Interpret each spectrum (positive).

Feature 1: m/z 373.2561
70.066|15 [C4H8N+]
72.081|6 [C4H10N+]
84.081|18 [C5H10N+]
86.097|17 [C5H12N+]
110.072|4 [C5H8N3+]
116.071|12 [C5H10NO2+]
120.081|6 [C8H10N+]
129.102|4 [C6H13N2O+]
130.086|8 [C6H12NO2+]
166.086|6 [C9H12NO2+]
198.112|4 [C10H16NO3+]
206.117|11
214.107|6 [C8H14N4O3+•]
373.256|100 [C16H33N6O4+ (precursor)]
-> Ion formula probably C16H33N6O4+. The call may need more than this one scan. (p = 0.65). tR 3.0 min.
Structure candidates for C16H32N6O4 [M+H]+, most likely first: 0.32 Arg-Val-Val, CC(C)C(NC(=O)C(NC(=O)C(N)CCCN=C(N)N)C(C)C)C(=O)O; 0.68 something else

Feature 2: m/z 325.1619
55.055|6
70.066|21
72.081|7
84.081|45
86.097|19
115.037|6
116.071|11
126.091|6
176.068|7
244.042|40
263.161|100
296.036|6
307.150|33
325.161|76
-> Low-mass fragments fit 116.071 C5H10NO2+, 86.097 C5H12N+, 84.081 C5H10N+, 72.081 C4H10N+, 70.066 C4H8N+. Often a marker: 86.097 (leucine or isoleucine immonium), 84.081 (lysine or pipecolate immonium), 70.066 (proline immonium); isomers are possible. tR 3.0 min.

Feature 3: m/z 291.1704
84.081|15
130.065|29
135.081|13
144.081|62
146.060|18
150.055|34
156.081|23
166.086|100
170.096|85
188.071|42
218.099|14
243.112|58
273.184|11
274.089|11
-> Formula candidates: C16H23N2O3+ (83% of fragment height). Low-mass fragments fit 170.096 C12H12N+, 156.081 C11H10N+, 144.081 C10H10N+, 135.081 C9H11O+, 130.065 C9H8N+, 84.081 C5H10N+. Often a marker: 130.065 (indole methylene); isomers are possible. tR 3.0 min.

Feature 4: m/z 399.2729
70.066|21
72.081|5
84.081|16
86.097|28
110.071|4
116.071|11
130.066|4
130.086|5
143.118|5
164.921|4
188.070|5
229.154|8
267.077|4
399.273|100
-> Low-mass fragments fit 143.118 C7H15N2O+, 130.086 C6H12NO2+, 130.066 C9H8N+, 116.071 C5H10NO2+, 110.071 C5H8N3+, 86.097 C5H12N+, 84.081 C5H10N+, 72.081 C4H10N+, 70.066 C4H8N+. Often a marker: 86.097 (leucine or isoleucine immonium), 84.081 (lysine or pipecolate immonium), 70.066 (proline immonium); isomers are possible. tR 3.0 min.

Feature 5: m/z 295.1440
55.055|10 [C4H7+]
83.050|5 [C5H7O+]
101.060|13 [C5H9O2+]
195.092|59 [C13H11N2+]
196.096|3
295.144|100 [C18H19N2O2+ (precursor)]
-> Tentatively 5-(2-phenylbenzimidazol-1-yl)pentanoic acid, O=C(O)CCCCn1c(-c2ccccc2)nc2ccccc21 (C18H18N2O2, [M+H]+). (p = 0.62). tR 3.0 min.
Structure candidates for C18H18N2O2 [M+H]+, most likely first: 0.62 5-(2-phenylbenzimidazol-1-yl)pentanoic acid, O=C(O)CCCCn1c(-c2ccccc2)nc2ccccc21; 0.03 5-(acridin-9-ylamino)pentanoic acid, O=C(O)CCCCNc1c2ccccc2nc2ccccc12; 0.35 something else

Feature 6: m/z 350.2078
70.066|9 [C4H8N+]
72.081|5 [C4H10N+]
84.081|10 [C5H10N+]
86.097|96 [C5H12N+]
120.081|27 [C8H10N+]
130.065|5 [C9H8N+]
157.133|100 [C8H17N2O+]
166.086|19 [C9H12NO2+]
185.128|25 [C9H17N2O2+]
192.102|7 [C11H14NO2+]
332.223|9
-> C18H28N3O4+; most likely C18H27N3O4 as [M+H]+. No structure assigned. (p = 0.97). tR 3.0 min.
Structure candidates for C18H27N3O4 [M+H]+, most likely first: 0.08 Ala-Ile-Phe, CCC(C)C(NC(=O)C(C)N)C(=O)NC(Cc1ccccc1)C(=O)O; 0.05 Leu-Ala-Phe, CC(C)CC(N)C(=O)NC(C)C(=O)NC(Cc1ccccc1)C(=O)O; 0.87 something else

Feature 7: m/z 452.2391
70.066|4 [C4H8N+]
84.081|8 [C5H10N+]
86.097|28 [C5H12N+]
100.076|39 [C5H10NO+]
116.071|4 [C5H10NO2+]
146.081|100 [C6H12NO3+]
156.065|4 [C7H10NO3+]
241.154|5 [C12H21N2O3+]
259.165|44 [C12H23N2O4+]
287.160|6 [C13H23N2O5+]
-> C22H34N3O7+; most likely C22H33N3O7 as [M+H]+. No structure assigned. (p = 0.90). tR 3.0 min.

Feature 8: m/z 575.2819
70.066|11 [C4H8N+]
86.097|29 [C5H12N+]
108.056|8 [C5H6N3+]
110.072|15 [C5H8N3+]
116.071|20 [C5H10NO2+]
182.081|12 [C9H12NO3+]
204.076|21 [C10H10N3O2+]
222.087|31 [C10H12N3O3+]
229.155|12 [C11H21N2O3+]
275.114|11
319.140|100
347.135|89 [C16H19N4O5+]
348.136|9
460.220|28 [C22H30N5O6+]
-> Ion formula probably C27H39N6O8+. The call may need more than this one scan. (p = 0.64). tR 3.0 min.
Structure candidates for C27H38N6O8 [M+H]+, most likely first: 0.10 O=C1CCC(C(=O)NCC(=O)N2CCCC2C(=O)N2CCCC2C(=O)N2CCCC2C(=O)N2CCCC2C(=O)O)N1 (in silico); 0.90 something else

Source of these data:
Sample origin: Rattus norvegicus
Mass spectrometer: Q Exactive
Preparation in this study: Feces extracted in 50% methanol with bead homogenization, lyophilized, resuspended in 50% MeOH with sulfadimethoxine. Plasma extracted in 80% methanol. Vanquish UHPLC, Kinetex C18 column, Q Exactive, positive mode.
Run details: latitude and longitude as deposited: 42.06 N, 87.67 W; strain: Sprague Dawley; material: feces; method: C18 reverse phase, positive mode, Q Exactive; extract: methanol-water methanol-water (1:1); time: time point 1; treatment: prebiotic diet (GOS and polydextrose)
Project: ONR Primary - Stool and Plasma
MassIVE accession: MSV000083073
